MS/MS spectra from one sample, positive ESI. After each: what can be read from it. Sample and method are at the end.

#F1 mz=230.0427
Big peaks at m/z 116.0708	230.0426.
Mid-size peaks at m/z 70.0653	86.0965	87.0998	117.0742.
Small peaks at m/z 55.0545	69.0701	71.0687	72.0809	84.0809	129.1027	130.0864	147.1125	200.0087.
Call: The ion is C10H9NNaO4+. Another ion of the same compound would help confirm this. Much of the strong signal is not assigned to this ion. RT 118 s.

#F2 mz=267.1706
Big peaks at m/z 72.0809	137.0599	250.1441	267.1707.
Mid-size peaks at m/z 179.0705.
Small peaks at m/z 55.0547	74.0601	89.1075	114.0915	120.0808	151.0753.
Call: [M+H]+ of C14H22N2O3, probably COc1cc(CCC(=O)NCCCCN)ccc1O. Likely class: Phenols. Estimated probability 0.77. RT 108 s.
Chance of each structure for C14H22N2O3 [M+H]+: COc1cc(CCC(=O)NCCCCN)ccc1O 0.77; none of these 0.23
Peaks: 72.0809 C4H10N+ (piece *CCCCN); 137.0599 C8H9O2+ (piece *Cc1ccc(O)c(OC)c1); 179.0705 C10H11O3+ (piece *C(=O)CCc1ccc(O)c(OC)c1); 250.1441 C14H20NO3+ (NH3 lost); 267.1707 precursor

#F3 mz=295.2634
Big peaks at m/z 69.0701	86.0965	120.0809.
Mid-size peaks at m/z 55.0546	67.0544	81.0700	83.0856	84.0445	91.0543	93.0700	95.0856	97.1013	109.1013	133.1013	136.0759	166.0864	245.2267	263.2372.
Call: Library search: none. No formula scored well. Neutral losses: CH4O to 263.2372. Fragments with one fitting formula: 109.1013 C8H13+, 97.1013 C7H13+, 95.0856 C7H11+, 93.0700 C7H9+, 91.0543 C7H7+, 86.0965 C5H12N+, 84.0445 C4H6NO+, 83.0856 C6H11+, 81.0700 C6H9+, 69.0701 C5H9+, 67.0544 C5H7+, 55.0546 C4H7+. Possible markers: 86.0965 (leucine or isoleucine immonium), 84.0445 (glutamate or glutamine fragment). RT 112 s.

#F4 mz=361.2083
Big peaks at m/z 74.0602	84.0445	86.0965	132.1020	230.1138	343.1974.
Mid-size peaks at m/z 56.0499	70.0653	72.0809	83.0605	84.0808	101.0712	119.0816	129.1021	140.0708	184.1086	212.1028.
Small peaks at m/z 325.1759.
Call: Tentatively Gln-Thr-Leu, CC(C)CC(NC(=O)C(NC(=O)C(N)CCC(N)=O)C(C)O)C(=O)O or a related isomer (C15H28N4O6, [M+H]+). Estimated probability 0.51. RT 111 s.
Chance of each structure for C15H28N4O6 [M+H]+: Gln-Thr-Leu, CC(C)CC(NC(=O)C(NC(=O)C(N)CCC(N)=O)C(C)O)C(=O)O 0.30; Gln-Thr-Ile, CCC(C)C(NC(=O)C(NC(=O)C(N)CCC(N)=O)C(C)O)C(=O)O 0.11; none of these 0.59
Peaks: 56.0499 C3H6N+; 70.0653 C4H8N+; 72.0809 C4H10N+; 74.0602 C3H8NO+; 83.0605 C4H7N2+; 84.0445 C4H6NO+; 84.0808 C5H10N+; 86.0965 C5H12N+; 101.0712 C4H9N2O+; 119.0816 C4H11N2O2+; 129.1021 C6H13N2O+; 132.1020 C6H14NO2+; 140.0708 C7H10NO2+; 184.1086 C8H14N3O2+; 212.1028 C9H14N3O3+; 230.1138 C9H16N3O4+; 343.1974 C15H27N4O5+ (H2O lost)

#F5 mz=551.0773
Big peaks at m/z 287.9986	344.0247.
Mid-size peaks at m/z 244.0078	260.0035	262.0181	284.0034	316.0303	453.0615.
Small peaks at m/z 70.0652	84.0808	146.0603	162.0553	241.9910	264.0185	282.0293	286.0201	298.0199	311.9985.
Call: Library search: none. No formula scored well. Fragments with one fitting formula: 84.0808 C5H10N+, 70.0652 C4H8N+. RT 112 s.

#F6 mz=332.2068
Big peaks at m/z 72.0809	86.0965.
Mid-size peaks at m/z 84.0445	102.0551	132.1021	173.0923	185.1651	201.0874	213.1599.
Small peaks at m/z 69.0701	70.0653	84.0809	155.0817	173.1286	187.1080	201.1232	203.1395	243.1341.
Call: Likely formula C16H29NO6 ([M+H]+, ion C16H30NO6+). This scan alone may not settle the call. Estimated probability 0.76. RT 115 s.
Chance of each structure for C16H29NO6 [M+H]+: 3-hydroxyundecanoyl glutamic acid, CCCCCCCCC(O)CC(=O)NC(CCC(=O)O)C(=O)O (in silico) 0.12; none of these 0.88
Peaks: 69.0701 C5H9+; 70.0653 C4H8N+; 72.0809 C4H10N+; 84.0445 C4H6NO+; 84.0809 C5H10N+; 86.0965 C5H12N+; 102.0551 C4H8NO2+; 132.1021 C6H14NO2+

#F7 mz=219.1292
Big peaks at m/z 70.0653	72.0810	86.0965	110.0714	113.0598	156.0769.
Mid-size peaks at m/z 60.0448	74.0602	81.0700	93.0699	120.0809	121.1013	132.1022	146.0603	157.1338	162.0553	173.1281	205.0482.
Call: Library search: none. No formula scored well. Fragments with one fitting formula: 157.1338 C8H17N2O+, 86.0965 C5H12N+, 74.0602 C3H8NO+, 72.0810 C4H10N+, 70.0653 C4H8N+, 60.0448 C2H6NO+. Possible markers: 86.0965 (leucine or isoleucine immonium), 70.0653 (proline immonium). RT 119 s.

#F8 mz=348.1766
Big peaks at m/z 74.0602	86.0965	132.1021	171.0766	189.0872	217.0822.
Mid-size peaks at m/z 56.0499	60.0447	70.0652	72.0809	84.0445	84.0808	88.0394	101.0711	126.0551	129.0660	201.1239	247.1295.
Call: Tentatively Thr-Asp-Ile, CCC(C)C(NC(=O)C(CC(=O)O)NC(=O)C(N)C(C)O)C(=O)O or a related isomer (C14H25N3O7, [M+H]+). Likely class: Polypeptides. Estimated probability 0.52. RT 117 s.
Chance of each structure for C14H25N3O7 [M+H]+: Thr-Asp-Ile, CCC(C)C(NC(=O)C(CC(=O)O)NC(=O)C(N)C(C)O)C(=O)O 0.29; Thr-Asp-Leu, CC(C)CC(NC(=O)C(CC(=O)O)NC(=O)C(N)C(C)O)C(=O)O 0.10; none of these 0.61
Peaks: 56.0499 C3H6N+; 60.0447 C2H6NO+; 70.0652 C4H8N+; 72.0809 C4H10N+; 74.0602 C3H8NO+; 84.0445 C4H6NO+; 84.0808 C5H10N+; 86.0965 C5H12N+; 88.0394 C3H6NO2+; 101.0711 C4H9N2O+; 126.0551 C6H8NO2+; 129.0660 C5H9N2O2+; 132.1021 C6H14NO2+; 171.0766 C7H11N2O3+; 189.0872 C7H13N2O4+; 201.1239 C9H17N2O3+; 217.0822 C8H13N2O5+; 247.1295 C10H19N2O5+

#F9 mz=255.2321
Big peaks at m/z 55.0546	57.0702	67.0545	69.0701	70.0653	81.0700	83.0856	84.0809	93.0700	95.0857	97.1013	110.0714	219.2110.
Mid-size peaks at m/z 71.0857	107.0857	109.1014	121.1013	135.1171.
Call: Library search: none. No formula scored well. Neutral losses: 2 H2O to 219.2110. Fragments with one fitting formula: 109.1014 C8H13+, 97.1013 C7H13+, 95.0857 C7H11+, 83.0856 C6H11+, 81.0700 C6H9+, 71.0857 C5H11+, 69.0701 C5H9+, 67.0545 C5H7+, 57.0702 C4H9+, 55.0546 C4H7+. RT 120 s.

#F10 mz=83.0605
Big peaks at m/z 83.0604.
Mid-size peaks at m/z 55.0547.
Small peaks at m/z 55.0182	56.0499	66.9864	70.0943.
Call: Likely formula C4H6N2 ([M+H]+, ion C4H7N2+). RT 140 s.

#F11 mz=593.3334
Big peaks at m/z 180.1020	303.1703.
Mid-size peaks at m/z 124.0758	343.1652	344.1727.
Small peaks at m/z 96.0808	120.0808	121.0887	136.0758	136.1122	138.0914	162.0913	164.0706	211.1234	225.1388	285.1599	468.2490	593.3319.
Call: [M+H]+ of C33H44N4O6, probably Urobilinogen, CCC1=C(C)C(Cc2[nH]c(Cc3[nH]c(CC4NC(=O)C(C)=C4CC)c(C)c3CCC(=O)O)c(CCC(=O)O)c2C)NC1=O. Likely class: Tetrapyrroles and derivatives. Estimated probability 0.71. RT 170 s.
Chance of each structure for C33H44N4O6 [M+H]+: Urobilinogen, CCC1=C(C)C(Cc2[nH]c(Cc3[nH]c(CC4NC(=O)C(C)=C4CC)c(C)c3CCC(=O)O)c(CCC(=O)O)c2C)NC1=O 0.71; CCC1=C(C)C(Cc2[nH]c(Cc3[nH]c(CC4NC(=O)C(CC)=C4C)c(C)c3CCC(=O)O)c(CCC(=O)O)c2C)NC1=O 0.06; none of these 0.23
Peaks: 120.0808 C8H10N+; 124.0758 C7H10NO+; 136.0758 C8H10NO+; 138.0914 C8H12NO+; 164.0706 C9H10NO2+; 180.1020 C10H14NO2+; 285.1599 C17H21N2O2+; 303.1703 C17H23N2O3+; 343.1652 C19H23N2O4+; 344.1727 C19H24N2O4+•; 468.2490 C26H34N3O5+; 593.3319 precursor

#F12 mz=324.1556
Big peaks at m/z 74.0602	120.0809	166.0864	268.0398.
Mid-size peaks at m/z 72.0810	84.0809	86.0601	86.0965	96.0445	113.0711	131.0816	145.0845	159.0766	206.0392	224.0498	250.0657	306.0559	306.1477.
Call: Tentatively Gly-Thr-Phe, CC(O)C(NC(=O)CN)C(=O)NC(Cc1ccccc1)C(=O)O or a related isomer (C15H21N3O5, [M+H]+). Estimated probability 0.59. RT 109 s.
Chance of each structure for C15H21N3O5 [M+H]+: Gly-Thr-Phe, CC(O)C(NC(=O)CN)C(=O)NC(Cc1ccccc1)C(=O)O 0.59; Thr-Gly-Phe, CC(O)C(N)C(=O)NCC(=O)NC(Cc1ccccc1)C(=O)O 0.05; none of these 0.36
Peaks: 72.0810 C4H10N+; 74.0602 C3H8NO+; 84.0809 C5H10N+; 86.0601 C4H8NO+; 86.0965 C5H12N+; 96.0445 C5H6NO+; 113.0711 C5H9N2O+; 120.0809 C8H10N+; 131.0816 C5H11N2O2+; 159.0766 C6H11N2O3+; 166.0864 C9H12NO2+

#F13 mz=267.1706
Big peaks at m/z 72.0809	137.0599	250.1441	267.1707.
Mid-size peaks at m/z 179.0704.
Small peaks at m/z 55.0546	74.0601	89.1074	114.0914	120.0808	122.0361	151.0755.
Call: [M+H]+ of C14H22N2O3, probably COc1cc(CCC(=O)NCCCCN)ccc1O. Likely class: Phenols. Estimated probability 0.77. RT 118 s.
Chance of each structure for C14H22N2O3 [M+H]+: COc1cc(CCC(=O)NCCCCN)ccc1O 0.77; none of these 0.23
Peaks: 72.0809 C4H10N+ (piece *CCCCN); 137.0599 C8H9O2+ (piece *Cc1ccc(O)c(OC)c1); 179.0704 C10H11O3+ (piece *C(=O)CCc1ccc(O)c(OC)c1); 250.1441 C14H20NO3+ (NH3 lost); 267.1707 precursor

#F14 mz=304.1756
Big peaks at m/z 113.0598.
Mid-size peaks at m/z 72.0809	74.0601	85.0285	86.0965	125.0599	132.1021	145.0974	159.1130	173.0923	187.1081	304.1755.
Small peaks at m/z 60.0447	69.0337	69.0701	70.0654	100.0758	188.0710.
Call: Tentative composition C14H26NO6+. Estimated probability 0.90. RT 114 s.
Peaks: 69.0337 C4H5O+; 69.0701 C5H9+; 85.0285 C4H5O2+; 113.0598 C6H9O2+; 125.0599 C7H9O2+; 188.0710 C11H10NO2+; 304.1755 precursor

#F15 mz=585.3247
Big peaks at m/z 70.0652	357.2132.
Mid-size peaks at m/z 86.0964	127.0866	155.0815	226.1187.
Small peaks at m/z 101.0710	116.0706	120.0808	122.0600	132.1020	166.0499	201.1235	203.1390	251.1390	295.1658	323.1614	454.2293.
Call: Likely formula C26H44N6O9 ([M+H]+, ion C26H45N6O9+). Likely class: Polypeptides. Estimated probability 0.90. RT 140 s.
Peaks: 70.0652 C4H8N+; 86.0964 C5H12N+; 127.0866 C6H11N2O+; 132.1020 C6H14NO2+; 155.0815 C7H11N2O2+; 201.1235 C9H17N2O3+; 226.1187 C10H16N3O3+

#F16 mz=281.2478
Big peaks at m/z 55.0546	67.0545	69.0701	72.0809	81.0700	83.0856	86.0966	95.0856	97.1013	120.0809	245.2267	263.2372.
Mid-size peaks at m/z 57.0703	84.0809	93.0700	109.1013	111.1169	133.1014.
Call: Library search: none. No formula scored well. Neutral losses: H2O to 263.2372, 2 H2O to 245.2267. Fragments with one fitting formula: 111.1169 C8H15+, 109.1013 C8H13+, 97.1013 C7H13+, 95.0856 C7H11+, 93.0700 C7H9+, 83.0856 C6H11+, 81.0700 C6H9+, 72.0809 C4H10N+, 69.0701 C5H9+, 67.0545 C5H7+, 57.0703 C4H9+, 55.0546 C4H7+. RT 110 s.

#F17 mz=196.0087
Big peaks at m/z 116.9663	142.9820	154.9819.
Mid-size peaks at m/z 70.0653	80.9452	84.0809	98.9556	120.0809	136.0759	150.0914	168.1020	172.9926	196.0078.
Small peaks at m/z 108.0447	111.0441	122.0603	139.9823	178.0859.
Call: Likely metal adduct ion. Estimated probability 0.66. RT 114 s.

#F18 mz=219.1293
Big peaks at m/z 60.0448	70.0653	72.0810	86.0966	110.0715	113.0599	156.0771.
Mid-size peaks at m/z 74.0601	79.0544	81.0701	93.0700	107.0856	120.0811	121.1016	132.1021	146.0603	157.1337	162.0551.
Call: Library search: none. No formula scored well. Fragments with one fitting formula: 157.1337 C8H17N2O+, 86.0966 C5H12N+, 74.0601 C3H8NO+, 72.0810 C4H10N+, 70.0653 C4H8N+, 60.0448 C2H6NO+. Possible markers: 86.0966 (leucine or isoleucine immonium), 70.0653 (proline immonium). RT 108 s.

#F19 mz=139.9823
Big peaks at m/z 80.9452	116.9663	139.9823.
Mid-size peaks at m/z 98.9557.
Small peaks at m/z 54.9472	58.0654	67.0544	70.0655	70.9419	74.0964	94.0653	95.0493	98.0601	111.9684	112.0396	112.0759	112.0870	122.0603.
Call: Likely inorganic or metal-containing ion. Estimated probability 0.80. RT 108 s.

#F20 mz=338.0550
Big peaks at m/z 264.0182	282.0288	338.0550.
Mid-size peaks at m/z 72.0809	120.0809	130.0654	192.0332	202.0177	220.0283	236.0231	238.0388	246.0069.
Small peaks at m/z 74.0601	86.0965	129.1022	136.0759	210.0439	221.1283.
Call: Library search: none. No formula scored well. Fragments with one fitting formula: 136.0759 C8H10NO+, 130.0654 C9H8N+, 129.1022 C6H13N2O+, 120.0809 C8H10N+, 86.0965 C5H12N+, 74.0601 C3H8NO+, 72.0809 C4H10N+. Possible markers: 120.0809 (phenylalanine immonium). RT 111 s.

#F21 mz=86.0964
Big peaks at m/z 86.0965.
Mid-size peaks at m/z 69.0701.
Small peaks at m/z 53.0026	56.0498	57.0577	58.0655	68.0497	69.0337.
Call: Likely formula C5H11N ([M+H]+, ion C5H12N+). Estimated probability 0.80. RT 169 s.
Chance of each structure for C5H11N [M+H]+: pentan-2-imine, CCCC(C)=N 0.11; Piperidine, C1CCNCC1 0.10; none of these 0.79
Peaks: 56.0498 C3H6N+ (C2H6 lost); 58.0655 C3H8N+ (C2H4 lost); 69.0701 C5H9+ (NH3 lost); 86.0965 precursor

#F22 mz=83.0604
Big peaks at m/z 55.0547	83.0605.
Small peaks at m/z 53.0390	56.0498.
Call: Likely formula C4H6N2 ([M+H]+, ion C4H7N2+). RT 151 s.

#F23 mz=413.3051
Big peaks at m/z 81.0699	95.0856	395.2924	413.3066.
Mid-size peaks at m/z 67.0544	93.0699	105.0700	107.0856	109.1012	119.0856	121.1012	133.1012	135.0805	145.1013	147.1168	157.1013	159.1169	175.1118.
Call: The ion is C27H41O3+. Likely class: Steroids and steroid derivatives. Estimated probability 1.00. RT 168 s.
Peaks: 67.0544 C5H7+; 81.0699 C6H9+; 93.0699 C7H9+; 95.0856 C7H11+; 105.0700 C8H9+; 107.0856 C8H11+; 109.1012 C8H13+; 119.0856 C9H11+; 121.1012 C9H13+; 133.1012 C10H13+; 135.0805 C9H11O+; 145.1013 C11H13+; 147.1168 C11H15+; 157.1013 C12H13+; 159.1169 C12H15+; 175.1118 C12H15O+; 413.3066 precursor

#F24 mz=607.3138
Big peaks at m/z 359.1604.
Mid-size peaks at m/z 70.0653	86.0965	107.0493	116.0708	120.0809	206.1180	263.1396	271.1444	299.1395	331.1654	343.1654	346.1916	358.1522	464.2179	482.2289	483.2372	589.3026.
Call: Likely formula C33H42N4O7 ([M+H]+, ion C33H43N4O7+). Likely class: Tetrapyrroles and derivatives. Estimated probability 0.78. RT 148 s.
Peaks: 70.0653 C4H8N+; 86.0965 C5H12N+; 107.0493 C7H7O+; 116.0708 C5H10NO2+; 120.0809 C8H10N+; 206.1180 C12H16NO2+; 263.1396 C14H19N2O3+; 271.1444 C16H19N2O2+; 299.1395 C17H19N2O3+; 331.1654 C18H23N2O4+; 343.1654 C19H23N2O4+; 346.1916 C22H24N3O+; 358.1522 C19H22N2O5+•; 359.1604 C19H23N2O5+; 464.2179 C26H30N3O5+; 482.2289 C26H32N3O6+; 483.2372 C28H35O7+; 589.3026 C33H41N4O6+ (H2O lost)

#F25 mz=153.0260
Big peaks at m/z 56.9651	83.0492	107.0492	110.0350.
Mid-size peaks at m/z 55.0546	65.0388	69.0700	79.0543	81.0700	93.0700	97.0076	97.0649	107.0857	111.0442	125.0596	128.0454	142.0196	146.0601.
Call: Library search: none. No formula scored well. Fragments with one fitting formula: 107.0492 C7H7O+, 79.0543 C6H7+. RT 119 s.

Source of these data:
Organism: Mus musculus
MS platform: Q Exactive
Study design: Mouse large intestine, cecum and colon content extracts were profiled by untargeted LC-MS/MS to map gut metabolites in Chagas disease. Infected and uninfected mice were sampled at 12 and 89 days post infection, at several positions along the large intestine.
Treatment: Trypanosoma cruzi infection
Method: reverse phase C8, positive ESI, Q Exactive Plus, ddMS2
Time: 12 days post infection
Material: colon contents
Data set: Mice GIMap Large-Intestine Positive
